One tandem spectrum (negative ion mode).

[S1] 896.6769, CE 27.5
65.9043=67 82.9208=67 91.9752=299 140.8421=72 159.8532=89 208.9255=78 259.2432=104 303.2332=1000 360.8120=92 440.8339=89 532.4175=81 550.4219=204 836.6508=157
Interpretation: Tentatively the lipid PC O-42:4 (C50H94NO7P, [M+HCOO]-). This scan alone may not settle the call. It comes off at 996 s.
Fragment ions: 259.2432: C19H31-; 303.2332: C20H31O2-; 532.4175: C29H59NO5P-; 550.4219: C29H61NO6P-; 836.6508: C49H91NO7P- (C2H4O2 lost)

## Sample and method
Species: Mus musculus
Instrument: Thermo Q Exactive Orbitrap
Run details: medium: control diet; material: blood plasma; treatment: vehicle; chromatography: Reversed phase; Thermo Acclaim C30 (150 x 2.1mm,3um); diet: ctrl; sample source: Plasma
Title: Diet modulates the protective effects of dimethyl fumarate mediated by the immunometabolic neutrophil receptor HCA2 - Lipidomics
